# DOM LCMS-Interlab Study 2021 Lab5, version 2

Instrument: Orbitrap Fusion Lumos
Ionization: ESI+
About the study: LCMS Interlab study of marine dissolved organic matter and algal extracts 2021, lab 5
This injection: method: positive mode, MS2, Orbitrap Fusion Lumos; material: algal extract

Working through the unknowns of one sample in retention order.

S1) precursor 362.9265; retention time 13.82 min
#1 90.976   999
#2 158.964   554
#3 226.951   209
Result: Likely inorganic or metal-containing ion.

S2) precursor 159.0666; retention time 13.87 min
#1 56.049   104
#2 66.034   999 (C4H4N+ (C4H3N3 lost))
#3 67.029   135 (C3H3N2+ (C5H4N2 lost))
#4 77.013   175 (C4HN2+ (C4H6N2 lost))
#5 90.976   59
#6 91.029   60 (C5H3N2+ (C3H4N2 lost))
#7 118.040   334 (C6H4N3+ (C2H3N lost))
#8 132.055   123 (C7H6N3+ (HCN lost))
#9 136.050   317
#10 159.066   592 (C8H7N4+ (precursor))
Result: Ion formula probably C8H7N4+.

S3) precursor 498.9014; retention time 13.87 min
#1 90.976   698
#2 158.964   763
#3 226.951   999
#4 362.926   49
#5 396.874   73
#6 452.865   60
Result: Reads as salt cluster ion (C7H3O10F6Na6+).

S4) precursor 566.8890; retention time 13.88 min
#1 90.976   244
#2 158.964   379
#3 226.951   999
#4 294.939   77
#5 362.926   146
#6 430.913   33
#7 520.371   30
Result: Likely inorganic or metal-containing ion.

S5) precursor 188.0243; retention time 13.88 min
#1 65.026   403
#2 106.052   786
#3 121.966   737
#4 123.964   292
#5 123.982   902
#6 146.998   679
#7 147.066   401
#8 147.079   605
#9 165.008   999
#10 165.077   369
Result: Likely inorganic or metal-containing ion. A better scan would help confirm this.

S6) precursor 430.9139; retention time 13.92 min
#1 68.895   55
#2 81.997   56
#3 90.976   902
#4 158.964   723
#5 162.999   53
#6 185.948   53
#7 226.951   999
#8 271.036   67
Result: Likely inorganic or metal-containing ion.

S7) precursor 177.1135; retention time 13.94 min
#1 54.034   394 (C3H4N+)
#2 94.052   622 (C5H6N2+•)
#3 95.056   570
#4 95.060   532 (C5H7N2+ (C4H6N2 lost))
#5 134.071   433 (C7H8N3+ (C2H5N lost))
#6 135.074   991
#7 135.079   321 (C7H9N3+•)
#8 136.082   999
#9 136.087   523 (C7H10N3+ (C2H3N lost))
#10 177.113   596 (C9H13N4+ (precursor))
Result: Ion formula probably C9H13N4+.

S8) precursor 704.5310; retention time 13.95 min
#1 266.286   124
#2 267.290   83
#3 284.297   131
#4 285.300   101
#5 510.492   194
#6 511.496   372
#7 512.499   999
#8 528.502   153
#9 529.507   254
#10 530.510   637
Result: Ion formula probably C38H74NO10+. A better scan would help confirm this.
